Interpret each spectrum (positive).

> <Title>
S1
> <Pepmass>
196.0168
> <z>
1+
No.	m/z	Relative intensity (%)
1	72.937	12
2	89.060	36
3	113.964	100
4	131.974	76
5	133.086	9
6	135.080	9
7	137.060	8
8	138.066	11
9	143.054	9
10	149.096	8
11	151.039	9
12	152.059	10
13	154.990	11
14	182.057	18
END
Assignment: Reads as iron adduct ion (FeC6H10N3O+). Confidence 0.52. Eluted at 2.3 min.

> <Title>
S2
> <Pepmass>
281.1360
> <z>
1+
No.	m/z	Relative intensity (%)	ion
1	81.033	11	C5H5O+
2	123.042	6	C5H8NaO2+
3	125.021	4	C4H6NaO3+
4	179.104	4	C9H16NaO2+
5	181.085	3
6	191.070	3
7	204.078	3
8	221.081	10
9	223.094	26	C10H16NaO4+
10	235.096	4
11	241.015	5
12	259.026	8
13	263.091	17
14	281.136	100	C13H22NaO5+ (precursor)
END
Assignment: Best ion formula, uncertain: C13H22NaO5+. This spectrum alone may not be enough to confirm it. Confidence 0.56. Eluted at 2.4 min.

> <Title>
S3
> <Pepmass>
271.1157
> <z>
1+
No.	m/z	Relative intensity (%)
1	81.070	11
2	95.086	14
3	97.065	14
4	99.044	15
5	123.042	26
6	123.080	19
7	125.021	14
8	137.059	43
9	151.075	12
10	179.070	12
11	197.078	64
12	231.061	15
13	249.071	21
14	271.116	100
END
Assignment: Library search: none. Tentative formulas, best first: C11H20NaO6+, score 0.19. Fragments with one fitting formula: 123.080 C8H11O+, 99.044 C5H7O2+, 97.065 C6H9O+, 95.086 C7H11+, 81.070 C6H9+. Eluted at 2.5 min.

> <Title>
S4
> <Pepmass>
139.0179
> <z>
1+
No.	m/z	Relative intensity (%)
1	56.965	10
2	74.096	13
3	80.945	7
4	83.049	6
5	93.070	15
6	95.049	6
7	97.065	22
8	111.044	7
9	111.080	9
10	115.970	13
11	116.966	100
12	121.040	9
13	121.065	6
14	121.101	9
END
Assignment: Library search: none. No confident formula. Eluted at 2.4 min.

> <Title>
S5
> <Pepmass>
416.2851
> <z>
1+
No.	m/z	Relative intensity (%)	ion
1	87.044	12	C4H7O2+
2	89.060	100	C4H9O2+
3	103.039	57	C4H7O3+
4	103.075	5	C5H11O2+
5	131.070	5	C6H11O3+
6	133.086	85	C6H13O3+
7	147.065	8	C6H11O4+
8	177.112	34	C8H17O4+
9	221.138	6	C10H21O5+
10	283.175	5	C12H27O7+
11	327.202	5	C14H31O8+
12	371.227	78	C16H35O9+
13	372.230	8
14	416.284	25	C18H42NO9+ (precursor)
END
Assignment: Likely formula C18H38O9 ([M+NH4]+, ion C18H42NO9+). Class: Organooxygen compounds. Confidence 0.76. Eluted at 2.7 min.

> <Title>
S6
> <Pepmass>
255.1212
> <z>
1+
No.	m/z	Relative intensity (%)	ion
1	99.044	14	C5H7O2+
2	109.065	15	C7H9O+
3	111.044	17	C6H7O2+
4	123.042	24	C5H8NaO2+
5	123.080	19	C8H11O+
6	149.096	15	C10H13O+
7	177.091	18	C11H13O2+
8	181.084	49	C8H14NaO3+
9	191.107	15
10	195.102	21	C11H15O3+
11	213.078	30
12	219.101	17
13	237.111	22
14	255.120	100	C11H20NaO5+ (precursor)
END
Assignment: Best ion formula, uncertain: C11H20NaO5+. Confidence 0.72. Eluted at 2.3 min.

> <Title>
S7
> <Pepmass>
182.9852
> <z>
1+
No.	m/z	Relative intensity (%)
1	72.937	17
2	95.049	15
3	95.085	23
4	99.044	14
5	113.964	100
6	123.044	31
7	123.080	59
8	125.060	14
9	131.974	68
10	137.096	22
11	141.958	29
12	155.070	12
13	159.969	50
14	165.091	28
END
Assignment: Reads as iron adduct ion (FeC5H7N2O2+). A better scan would help confirm this. Confidence 0.92. Eluted at 2.5 min.

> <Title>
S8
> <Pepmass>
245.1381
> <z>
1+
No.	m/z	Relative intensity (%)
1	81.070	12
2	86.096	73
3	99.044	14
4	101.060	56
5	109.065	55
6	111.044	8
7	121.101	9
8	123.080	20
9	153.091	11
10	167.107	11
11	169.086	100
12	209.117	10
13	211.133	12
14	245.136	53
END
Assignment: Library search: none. No confident formula. Mass differences fit 2 H2O to 209.117. Fragments with one fitting formula: 123.080 C8H11O+, 121.101 C9H13+, 111.044 C6H7O2+, 109.065 C7H9O+, 101.060 C5H9O2+, 99.044 C5H7O2+, 86.096 C5H12N+, 81.070 C6H9+. Eluted at 2.4 min.

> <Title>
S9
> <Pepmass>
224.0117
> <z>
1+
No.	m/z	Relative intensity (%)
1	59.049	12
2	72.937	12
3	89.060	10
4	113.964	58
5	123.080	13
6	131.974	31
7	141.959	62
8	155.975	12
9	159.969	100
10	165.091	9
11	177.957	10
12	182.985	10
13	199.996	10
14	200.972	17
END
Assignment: Reads as iron adduct ion (FeC7H10N3O2+). Confidence 0.86. Eluted at 2.3 min.

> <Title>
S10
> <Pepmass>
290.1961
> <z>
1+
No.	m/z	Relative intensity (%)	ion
1	101.060	23	C5H9O2+
2	109.065	13	C7H9O+
3	111.044	12	C6H7O2+
4	123.044	8	C7H7O2+
5	127.075	29	C7H11O2+
6	139.039	14	C7H7O3+
7	139.112	14	C9H15O+
8	167.107	16
9	169.086	100
10	185.117	16	C10H17O3+
11	227.128	35	C12H19O4+
12	255.123	8
13	267.034	9
14	273.133	18
END
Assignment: Best ion formula, uncertain: C14H28NO5+. Confidence 0.55. Eluted at 2.5 min.

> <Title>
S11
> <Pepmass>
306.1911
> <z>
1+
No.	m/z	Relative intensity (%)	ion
1	91.054	36	C7H7+
2	97.065	37	C6H9O+
3	99.044	30	C5H7O2+
4	101.060	41	C5H9O2+
5	113.060	85	C6H9O2+
6	114.063	37
7	115.075	32	C6H11O2+
8	123.080	25	C8H11O+
9	153.091	43	C9H13O2+
10	171.102	33	C9H15O3+
11	207.138	69	C13H19O2+
12	225.148	37	C13H21O3+
13	243.159	26	C13H23O4+
14	265.105	100
END
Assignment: Composition C14H28NO6+; not identified further. A better scan would help confirm this. Confidence 0.96. Eluted at 2.6 min.

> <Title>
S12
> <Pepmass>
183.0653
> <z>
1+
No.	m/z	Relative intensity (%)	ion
1	72.937	7
2	95.049	48	C6H7O+
3	95.085	11	C7H11+
4	113.964	39
5	123.044	100	C7H7O2+
6	123.080	28
7	131.974	25
8	137.096	9
9	140.047	21	C7H8O3+•
10	141.959	11
11	155.070	43	C8H11O3+
12	159.969	19
13	165.091	14
14	183.065	15	C9H11O4+ (precursor)
END
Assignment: [M+H]+ of C9H10O4; a weak lead is Syringaldehyde, COc1cc(C=O)cc(OC)c1O or something close to it. Class: Phenols. Confidence 0.55. Eluted at 2.7 min.
Ranked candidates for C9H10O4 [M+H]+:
- Syringaldehyde, COc1cc(C=O)cc(OC)c1O, p=19%
- other, p=81%

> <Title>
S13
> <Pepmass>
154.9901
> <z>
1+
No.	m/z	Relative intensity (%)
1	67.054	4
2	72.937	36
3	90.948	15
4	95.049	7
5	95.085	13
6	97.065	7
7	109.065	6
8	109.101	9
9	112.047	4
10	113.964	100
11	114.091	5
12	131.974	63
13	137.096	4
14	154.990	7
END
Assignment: Reads as inorganic or metal-containing ion. Confidence 0.80. Eluted at 2.4 min.

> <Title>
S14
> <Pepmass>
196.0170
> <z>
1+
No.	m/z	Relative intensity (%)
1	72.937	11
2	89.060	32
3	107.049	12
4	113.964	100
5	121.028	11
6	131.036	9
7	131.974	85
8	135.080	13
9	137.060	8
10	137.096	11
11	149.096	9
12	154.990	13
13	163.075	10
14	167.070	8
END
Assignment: Reads as iron adduct ion (FeC6H10N3O+). Confidence 0.52. Eluted at 2.5 min.

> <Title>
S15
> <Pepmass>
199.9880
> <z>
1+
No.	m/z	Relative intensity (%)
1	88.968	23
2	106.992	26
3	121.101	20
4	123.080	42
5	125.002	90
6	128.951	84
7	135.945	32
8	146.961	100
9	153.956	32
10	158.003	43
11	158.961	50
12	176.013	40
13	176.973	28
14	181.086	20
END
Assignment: Reads as iron adduct ion (FeC5H8N2O3+). Confidence 0.95. Eluted at 2.6 min.

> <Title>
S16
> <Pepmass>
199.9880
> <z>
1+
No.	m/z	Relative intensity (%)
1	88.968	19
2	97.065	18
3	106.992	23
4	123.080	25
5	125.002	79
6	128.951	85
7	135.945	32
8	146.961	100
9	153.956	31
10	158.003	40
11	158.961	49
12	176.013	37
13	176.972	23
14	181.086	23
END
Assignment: Reads as iron adduct ion (FeC5H8N2O3+). Confidence 0.95. Eluted at 2.4 min.

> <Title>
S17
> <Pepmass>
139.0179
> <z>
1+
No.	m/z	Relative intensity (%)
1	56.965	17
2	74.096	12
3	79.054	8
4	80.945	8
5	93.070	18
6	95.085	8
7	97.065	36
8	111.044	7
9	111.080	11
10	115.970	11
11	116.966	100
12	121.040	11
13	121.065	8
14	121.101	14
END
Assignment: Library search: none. No confident formula. Eluted at 2.6 min.

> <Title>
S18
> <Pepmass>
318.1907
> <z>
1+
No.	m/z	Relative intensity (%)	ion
1	95.049	32	C6H7O+
2	97.065	33	C6H9O+
3	99.044	38	C5H7O2+
4	109.065	32	C7H9O+
5	111.080	28	C7H11O+
6	115.075	31	C6H11O2+
7	132.029	62
8	183.101	31	C10H15O3+
9	194.057	67
10	197.081	57
11	209.081	59
12	263.091	36
13	265.143	77	C15H21O4+
14	318.191	100	C15H28NO6+ (precursor)
END
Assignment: Best ion formula, uncertain: C15H28NO6+. This ion alone may not settle the call. Confidence 0.73. Eluted at 2.4 min.

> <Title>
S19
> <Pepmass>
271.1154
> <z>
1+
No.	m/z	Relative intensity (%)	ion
1	83.010	5	C2H4NaO2+
2	95.085	6	C7H11+
3	97.065	6	C6H9O+
4	99.044	6	C5H7O2+
5	123.042	16	C5H8NaO2+
6	123.080	7	C8H11O+
7	125.021	11	C4H6NaO3+
8	137.059	28	C8H9O2+
9	179.070	6	C10H11O3+
10	183.081	5
11	197.078	37	C8H14NaO4+
12	211.076	5
13	235.132	5
14	271.116	100	C11H20NaO6+ (precursor)
END
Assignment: Best ion formula, uncertain: C11H20NaO6+. This spectrum alone may not be enough to confirm it. Confidence 0.57. Eluted at 2.7 min.

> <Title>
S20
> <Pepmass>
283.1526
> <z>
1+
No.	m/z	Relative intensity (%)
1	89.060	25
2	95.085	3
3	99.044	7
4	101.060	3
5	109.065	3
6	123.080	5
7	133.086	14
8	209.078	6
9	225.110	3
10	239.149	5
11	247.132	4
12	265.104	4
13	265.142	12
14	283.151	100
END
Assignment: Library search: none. No confident formula. Mass differences fit H2O to 265.142, 2 H2O to 247.132. Fragments with one fitting formula: 133.086 C6H13O3+, 123.080 C8H11O+, 109.065 C7H9O+, 101.060 C5H9O2+, 99.044 C5H7O2+, 95.085 C7H11+, 89.060 C4H9O2+. Eluted at 2.3 min.

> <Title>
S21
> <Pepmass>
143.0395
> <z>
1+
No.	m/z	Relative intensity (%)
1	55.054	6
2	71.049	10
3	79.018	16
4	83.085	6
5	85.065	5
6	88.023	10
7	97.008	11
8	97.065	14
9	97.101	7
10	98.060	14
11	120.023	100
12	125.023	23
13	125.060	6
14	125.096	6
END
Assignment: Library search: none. No confident formula. Fragments with one fitting formula: 98.060 C5H8NO+, 97.065 C6H9O+, 71.049 C4H7O+. Eluted at 2.3 min.

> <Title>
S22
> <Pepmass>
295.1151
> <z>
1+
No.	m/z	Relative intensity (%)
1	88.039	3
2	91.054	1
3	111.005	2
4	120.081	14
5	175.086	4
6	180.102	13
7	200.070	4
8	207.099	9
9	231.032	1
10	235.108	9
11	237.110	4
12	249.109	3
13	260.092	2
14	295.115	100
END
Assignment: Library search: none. No confident formula. Mass differences fit CH2O2 to 249.109. Fragments with one fitting formula: 120.081 C8H10N+, 91.054 C7H7+, 88.039 C3H6NO2+. Eluted at 2.5 min.

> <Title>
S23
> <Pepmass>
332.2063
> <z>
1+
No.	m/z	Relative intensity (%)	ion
1	99.044	4	C5H7O2+
2	101.060	5	C5H9O2+
3	105.034	6	C7H5O+
4	109.065	6	C7H9O+
5	114.092	6
6	127.075	5	C7H11O2+
7	149.060	100	C9H9O2+
8	150.063	5
9	169.086	16	C9H13O3+
10	177.067	31
11	228.159	56	C12H22NO3+
12	229.163	13
13	287.081	35
14	332.207	17	C16H30NO6+ (precursor)
END
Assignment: Best ion formula, uncertain: C16H30NO6+. A better scan would help confirm this. Confidence 0.72. Eluted at 2.4 min.

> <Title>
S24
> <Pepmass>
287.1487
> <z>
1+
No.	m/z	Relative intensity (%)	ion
1	69.034	6	C4H5O+
2	81.070	5	C6H9+
3	101.060	5	C5H9O2+
4	109.065	5	C7H9O+
5	113.060	100	C6H9O2+
6	127.075	8	C7H11O2+
7	139.112	5	C9H15O+
8	144.065	5
9	169.086	7	C9H13O3+
10	172.060	42
11	173.064	5
12	177.067	35
13	185.080	5	C9H13O4+
14	287.145	32
END
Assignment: [M+H]+ of C14H22O6; best candidate, uncertain: C=C(C)C(=O)OCCOCCOCCOC(=O)C(=C)C. A better scan would help confirm this. Confidence 0.62. Eluted at 2.4 min.
Ranked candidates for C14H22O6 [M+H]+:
- C=C(C)C(=O)OCCOCCOCCOC(=O)C(=C)C, p=62%
- other, p=38%

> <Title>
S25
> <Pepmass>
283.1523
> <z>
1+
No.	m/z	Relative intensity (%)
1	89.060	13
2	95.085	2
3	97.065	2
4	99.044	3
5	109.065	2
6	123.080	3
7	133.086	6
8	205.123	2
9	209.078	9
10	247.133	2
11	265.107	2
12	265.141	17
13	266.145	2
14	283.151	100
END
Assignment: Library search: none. Tentative formulas, best first: C13H24NaO5+, score 0.23. Mass differences fit H2O to 265.141. Fragments with one fitting formula: 133.086 C6H13O3+, 123.080 C8H11O+, 109.065 C7H9O+, 99.044 C5H7O2+, 97.065 C6H9O+, 95.085 C7H11+, 89.060 C4H9O2+. Eluted at 2.5 min.

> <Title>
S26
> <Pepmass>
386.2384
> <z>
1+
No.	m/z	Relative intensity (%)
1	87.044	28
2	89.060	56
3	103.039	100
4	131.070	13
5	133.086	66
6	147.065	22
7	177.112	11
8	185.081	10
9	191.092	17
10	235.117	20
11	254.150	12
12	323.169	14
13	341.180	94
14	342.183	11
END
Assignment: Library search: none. Tentative formulas, best first: C16H36NO9+, score 0.46. Mass differences fit C2H7N to 341.180. Fragments with one fitting formula: 133.086 C6H13O3+, 131.070 C6H11O3+, 103.039 C4H7O3+, 89.060 C4H9O2+, 87.044 C4H7O2+. Eluted at 2.3 min.

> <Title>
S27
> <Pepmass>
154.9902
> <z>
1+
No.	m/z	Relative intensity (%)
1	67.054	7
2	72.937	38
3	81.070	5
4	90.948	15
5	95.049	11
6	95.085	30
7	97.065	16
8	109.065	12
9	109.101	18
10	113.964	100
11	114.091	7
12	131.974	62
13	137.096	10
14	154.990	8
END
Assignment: Reads as iron adduct ion (FeC4H7N2O+). Confidence 0.95. Eluted at 2.6 min.

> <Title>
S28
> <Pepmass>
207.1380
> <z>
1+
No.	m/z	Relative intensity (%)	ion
1	84.960	83
2	85.028	37	C4H5O2+
3	95.085	85	C7H11+
4	102.970	22
5	119.086	30	C9H11+
6	123.080	63	C8H11O+
7	123.117	30	C9H15+
8	143.997	56
9	147.117	31	C11H15+
10	149.096	84	C10H13O+
11	161.132	23	C12H17+
12	184.969	60
13	189.127	39	C13H17O+
14	207.138	100	C13H19O2+ (precursor)
END
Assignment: Likely formula C13H18O2 ([M+H]+, ion C13H19O2+). Confidence 0.88. Eluted at 2.4 min.

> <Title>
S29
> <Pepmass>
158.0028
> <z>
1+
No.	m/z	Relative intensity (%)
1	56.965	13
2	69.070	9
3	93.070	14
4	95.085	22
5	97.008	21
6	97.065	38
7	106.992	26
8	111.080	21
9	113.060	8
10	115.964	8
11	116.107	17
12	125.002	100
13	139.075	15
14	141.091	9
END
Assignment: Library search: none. No confident formula. Eluted at 2.5 min.

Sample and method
Source given for the study: built environment
Mass spectrometer: Q Exactive
Sample: method: C18 positive ESI Q Exactive Plus; surface location: floor_office; extract: 50% ethanol; material: cloth surface swab; setting: research building
Study: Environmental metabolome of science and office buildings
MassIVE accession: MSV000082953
